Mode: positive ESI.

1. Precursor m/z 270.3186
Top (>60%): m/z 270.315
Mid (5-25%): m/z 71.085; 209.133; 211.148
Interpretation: Ion formula probably C18H40N+. RT = 3.0 min

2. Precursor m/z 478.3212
Top (>60%): m/z 209.116 [C12H17O3+]
High (25-60%): m/z 251.162 [C15H23O3+]
Mid (5-25%): m/z 75.043 [C3H7O2+]; 135.080 [C9H11O+]; 252.170; 260.131; 268.163; 377.194 [C21H29O6+]; 461.164; 461.290 [C27H41O6+ loss of NH3]
Low (<5%): m/z 115.075; 176.111; 210.123; 332.262; 437.118
Interpretation: Tentatively CC(C)OCC(O)COc1ccc(C(C)(C)c2ccc(OCC(O)COC(C)C)cc2)cc1 (C27H40O6, [M+NH4]+). This scan alone may not settle the call. Confidence 0.55. RT = 3.0 min.
Chance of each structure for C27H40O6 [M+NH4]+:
  CC(C)OCC(O)COc1ccc(C(C)(C)c2ccc(OCC(O)COC(C)C)cc2)cc1 0.55
  not listed 0.45

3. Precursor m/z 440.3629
Top (>60%): m/z 133.085 [C6H13O3+]; 283.175 [C12H27O7+]
High (25-60%): m/z 89.060 [C4H9O2+]; 423.330 [C22H47O7+ loss of NH3]
Mid (5-25%): m/z 71.085 [C5H11+]; 105.068; 195.118; 229.214; 239.145; 284.180; 424.329; 440.358 [precursor]
Low (<5%): m/z 99.116 [C7H15+]; 141.165; 273.242; 358.149; 359.150; 359.169
Interpretation: Tentatively CCCCCCCCCCOCCOCCOCCOCCOCCOCCO or a related isomer (C22H46O7, [M+NH4]+). Confidence 0.51. RT = 3.0 min.
Chance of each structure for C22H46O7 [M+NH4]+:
  CCCCCCCCCCOCCOCCOCCOCCOCCOCCO 0.42
  CCCCCCCCC(C)OCCOCCOCCOCCOCCOCCO (in silico) 0.05
  CCCCCC(CCC)COCCOCCOCCOCCOCCOCCO 0.05
  not listed 0.48

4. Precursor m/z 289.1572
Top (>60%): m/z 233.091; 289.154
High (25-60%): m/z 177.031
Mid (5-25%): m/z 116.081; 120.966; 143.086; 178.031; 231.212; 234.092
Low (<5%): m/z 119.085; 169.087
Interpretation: Losses from the precursor: C4H8 to 233.091. Small ions: 143.086 C11H11+, 116.081 C4H10N3O+. No formula scored well. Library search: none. RT = 3.1 min

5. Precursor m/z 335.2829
Top (>60%): m/z 89.061; 133.087; 195.123 [C8H19O5+]
High (25-60%): m/z 85.102
Mid (5-25%): m/z 71.085 [C5H11+]; 90.062; 107.071 [C4H11O3+]; 134.090; 139.113; 153.055; 177.113
Low (<5%): m/z 151.097; 301.212
Interpretation: Ion formula C18H39O5+; adduct and structure open. Confidence 1.00. RT = 3.2 min

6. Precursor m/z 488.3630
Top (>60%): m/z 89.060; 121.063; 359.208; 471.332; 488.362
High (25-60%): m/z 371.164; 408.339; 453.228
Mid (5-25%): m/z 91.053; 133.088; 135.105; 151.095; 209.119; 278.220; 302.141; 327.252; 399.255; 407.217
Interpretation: Losses from the precursor: NH3 to 471.332. Small ions: 89.060 C4H9O2+. Possible markers: 89.060 (polyethylene glycol unit). No formula scored well. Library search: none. RT = 3.2 min

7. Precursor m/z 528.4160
Top (>60%): m/z 89.060 [C4H9O2+]
High (25-60%): m/z 371.229 [C16H35O9+]; 511.383 [C26H55O9+ loss of NH3]; 528.411 [precursor]
Mid (5-25%): m/z 85.101 [C6H13+]; 131.069; 133.085 [C6H13O3+]; 141.095; 141.163 [C10H21+]; 177.111 [C8H17O4+]; 221.135; 327.200 [C14H31O8+]; 371.157; 372.231; 493.258; 512.393
Low (<5%): m/z 115.076 [C6H11O2+]; 355.172
Interpretation: Tentatively CCCCCCCCCCOCCOCCOCCOCCOCCOCCOCCOCCO or a related isomer (C26H54O9, [M+NH4]+). Confidence 0.57. RT = 3.2 min.
Chance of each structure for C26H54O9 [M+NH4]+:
  CCCCCCCCCCOCCOCCOCCOCCOCCOCCOCCOCCO 0.57
  CC(C)CCCCCCCOCCOCCOCCOCCOCCOCCOCCOCCO 0.04
  not listed 0.39

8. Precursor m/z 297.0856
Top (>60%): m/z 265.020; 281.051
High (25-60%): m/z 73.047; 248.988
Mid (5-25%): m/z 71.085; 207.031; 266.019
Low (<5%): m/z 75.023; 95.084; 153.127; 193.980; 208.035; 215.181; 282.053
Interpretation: Reads as siloxane background ion. Confidence 0.95. RT = 3.2 min

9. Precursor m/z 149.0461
Top (>60%): m/z 65.038; 133.014
High (25-60%): m/z 73.047; 93.034; 115.003
Mid (5-25%): m/z 61.011; 70.065; 75.026; 121.027 [C5H3N3O+•]
Low (<5%): m/z 71.030; 107.049; 131.036
Interpretation: Ion formula probably C6H5N4O+. This scan alone may not settle the call. Confidence 0.65. RT = 3.3 min

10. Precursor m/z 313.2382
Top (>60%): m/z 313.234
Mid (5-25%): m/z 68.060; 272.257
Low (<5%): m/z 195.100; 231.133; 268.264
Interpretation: Ion formula probably C16H34NaO4+. Another ion of the same compound would help confirm this. RT = 3.3 min

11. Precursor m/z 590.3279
Top (>60%): m/z 531.249 [C27H41NaO7P+ loss of C3H9N]
High (25-60%): m/z 146.981 [C2H5NaO4P+]; 407.253; 590.323 [precursor]
Mid (5-25%): m/z 71.086 [C5H11+]; 73.066; 86.097 [C5H12N+]; 87.044 [C4H7O2+]; 100.114; 104.107 [C5H14NO+]; 131.083; 343.124; 385.274 [C25H37O3+]; 532.249
Low (<5%): m/z 179.107 [C11H15O2+]; 211.133; 372.167; 408.253
Interpretation: Tentatively the lipid LPC 22:6 (C30H50NO7P, [M+Na]+). Confidence 0.59. RT = 3.3 min

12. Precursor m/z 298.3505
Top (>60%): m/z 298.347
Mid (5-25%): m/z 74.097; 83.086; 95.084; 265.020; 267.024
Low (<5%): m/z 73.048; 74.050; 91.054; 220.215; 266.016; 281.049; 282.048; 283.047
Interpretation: Small ions: 91.054 C7H7+, 83.086 C6H11+, 74.097 C4H12N+. Possible markers: 91.054 (benzyl or tropylium). No formula scored well. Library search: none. RT = 3.3 min

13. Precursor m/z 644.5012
Top (>60%): m/z 89.058; 133.085 [C6H13O3+]
Mid (5-25%): m/z 71.086 [C5H11+]; 73.065 [C4H9O+]; 87.047; 88.046; 97.101 [C7H13+]; 111.046; 117.091 [C6H13O2+]; 131.072; 134.090; 177.114 [C11H15NO+•]; 239.146; 257.247 [C16H33O2+]; 265.161; 415.255 [C18H39O10+]; 459.279 [C20H43O11+]; 533.784
Interpretation: Ion C32H70NO11+, likely [M+NH4]+ of C32H66O11; structure open. Confidence 0.86. RT = 3.4 min.
Chance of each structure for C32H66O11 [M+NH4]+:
  CCCCCCCCCCCCOCCOCCOCCOCCOCCOCCOCCOCCOCCOCCO 0.24
  CC(C)CC(C)CC(CC(C)C)OCCOCCOCCOCCOCCOCCOCCOCCOCCOCCO 0.06
  CCCCCCCCCCC(C)OCCOCCOCCOCCOCCOCCOCCOCCOCCOCCO (in silico) 0.04
  not listed 0.66

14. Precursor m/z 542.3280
Top (>60%): m/z 542.323 [precursor]
High (25-60%): m/z 104.107 [C5H14NO+]
Mid (5-25%): m/z 86.095; 115.074; 277.214 [C16H30NaO2+]; 309.189; 472.569; 483.249 [C23H41NaO7P+ loss of C3H9N]
Low (<5%): m/z 105.111; 177.110; 251.158; 332.181; 484.248; 489.057
Interpretation: Tentatively the lipid LPC 18:2 (C26H50NO7P, [M+Na]+). Confidence 0.68. RT = 3.4 min

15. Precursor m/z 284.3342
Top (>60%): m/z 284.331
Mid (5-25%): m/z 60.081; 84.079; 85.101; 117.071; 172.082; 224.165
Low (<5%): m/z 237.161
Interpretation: Ion formula C19H42N+; adduct and structure open. This scan alone may not settle the call. RT = 3.5 min

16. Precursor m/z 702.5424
Top (>60%): m/z 89.060 [C4H9O2+]
High (25-60%): m/z 71.084; 133.086 [C6H13O3+]; 177.113 [C8H17O4+]; 503.309
Mid (5-25%): m/z 73.065 [C4H9O+]; 117.092 [C6H13O2+]; 175.095 [C8H15O4+]; 221.136; 271.259; 344.200; 543.284; 597.344; 685.512 [C35H73O12+ loss of NH3]
Low (<5%): m/z 131.070 [C6H11O3+]; 183.211; 191.103
Interpretation: Ion formula probably C35H76NO12+. Confidence 0.58. RT = 3.5 min.
Chance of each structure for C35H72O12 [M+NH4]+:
  CCCCCCCCCCCCCOCCOCCOCCOCCOCCOCCOCCOCCOCCOCCOCCO 0.41
  not listed 0.59

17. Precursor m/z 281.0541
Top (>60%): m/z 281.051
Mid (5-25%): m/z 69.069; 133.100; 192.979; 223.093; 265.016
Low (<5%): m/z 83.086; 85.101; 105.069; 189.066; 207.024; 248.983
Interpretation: Small ions: 69.069 C5H9+. No formula scored well. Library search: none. RT = 3.5 min

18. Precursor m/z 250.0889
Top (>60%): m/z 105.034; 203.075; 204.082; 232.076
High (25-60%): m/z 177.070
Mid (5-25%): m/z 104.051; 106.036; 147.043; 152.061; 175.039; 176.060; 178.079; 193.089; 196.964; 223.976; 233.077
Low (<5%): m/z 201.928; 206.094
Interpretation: Ion formula C16H12NO2+; adduct and structure open. This scan alone may not settle the call. RT = 3.6 min

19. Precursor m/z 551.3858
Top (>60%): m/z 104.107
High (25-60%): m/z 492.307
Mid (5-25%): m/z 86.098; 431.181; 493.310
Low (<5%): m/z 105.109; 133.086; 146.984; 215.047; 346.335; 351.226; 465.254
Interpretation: Losses from the precursor: C3H9N to 492.307. Small ions: 104.107 C5H14NO+. Possible markers: 104.107 (choline). No formula scored well. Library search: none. RT = 3.7 min

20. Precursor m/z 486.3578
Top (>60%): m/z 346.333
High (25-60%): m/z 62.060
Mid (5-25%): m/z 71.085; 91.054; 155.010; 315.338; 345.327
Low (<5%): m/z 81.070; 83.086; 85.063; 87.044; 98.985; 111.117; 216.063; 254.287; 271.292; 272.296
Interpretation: Small ions: 91.054 C7H7+, 71.085 C5H11+, 62.060 C2H8NO+. Ranked ion formulas (unconfirmed): C25H48N3O6+ (score 0.11, explains 84%). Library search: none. RT = 3.8 min

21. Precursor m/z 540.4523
Top (>60%): m/z 327.201 [C14H31O8+]
High (25-60%): m/z 133.086
Mid (5-25%): m/z 73.044; 89.061; 100.111; 177.109; 239.151; 328.202; 411.138; 540.445 [precursor]
Low (<5%): m/z 283.179; 327.898; 328.109; 358.163; 371.099
Interpretation: Ion C28H62NO8+, likely [M+NH4]+ of C28H58O8; structure open. This scan alone may not settle the call. Confidence 0.80. RT = 3.9 min.
Chance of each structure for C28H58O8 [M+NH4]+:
  CCCCCCCCCCCCCCOCCOCCOCCOCCOCCOCCOCCO 0.19
  CCCCCCCCCCCCC(C)OCCOCCOCCOCCOCCOCCOCCO (in silico) 0.04
  not listed 0.77

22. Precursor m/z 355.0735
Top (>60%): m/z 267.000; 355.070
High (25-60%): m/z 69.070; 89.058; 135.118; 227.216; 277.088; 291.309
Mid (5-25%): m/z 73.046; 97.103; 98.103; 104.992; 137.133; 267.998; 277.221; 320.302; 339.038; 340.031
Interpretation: Small ions: 135.118 C10H15+, 69.070 C5H9+. No formula scored well. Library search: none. RT = 3.9 min

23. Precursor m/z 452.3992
Top (>60%): m/z 239.148 [C10H23O6+]
High (25-60%): m/z 133.085
Mid (5-25%): m/z 89.059; 221.138; 240.149; 253.165 [C11H25O6+]; 371.019
Low (<5%): m/z 100.114; 108.053; 195.122; 207.103; 331.148; 371.160; 436.363 [C23H50NO6+ loss of CH4]
Interpretation: Tentatively CCCCCCCCCCCCCCOCCOCCOCCOCCOCCO or a related isomer (C24H50O6, [M+NH4]+). Confidence 0.51. RT = 4.0 min.
Chance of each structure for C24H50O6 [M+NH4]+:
  CCCCCCCCCCCCCCOCCOCCOCCOCCOCCO 0.32
  not listed 0.68

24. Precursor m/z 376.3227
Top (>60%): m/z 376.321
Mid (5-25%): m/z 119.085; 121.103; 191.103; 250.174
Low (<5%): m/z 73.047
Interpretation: Ion formula C22H43NNaO2+; adduct and structure open. Another ion of the same compound would help confirm this. RT = 4.0 min

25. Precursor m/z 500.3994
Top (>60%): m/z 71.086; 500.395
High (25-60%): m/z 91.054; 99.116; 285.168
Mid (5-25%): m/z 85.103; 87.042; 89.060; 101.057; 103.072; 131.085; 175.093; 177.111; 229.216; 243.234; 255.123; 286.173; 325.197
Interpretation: Ranked ion formulas (unconfirmed): C28H54NO6+ (score 0.59, explains 53%). Assuming C28H54NO6+: peaks explained: 285.168 C15H25O5+, 255.123 C13H19O5+, 229.216 C14H29O2+, 131.085 C10H11+, 91.054 C7H7+, 71.086 C5H11+. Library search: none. RT = 4.0 min

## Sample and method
Acquired on: 6560 Q-TOF LC/MS
Study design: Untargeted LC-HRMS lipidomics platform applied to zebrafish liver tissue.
Run type: pooled QC
Project: Lipidomics of zebrafish liver tissues
Keywords: lipidomics
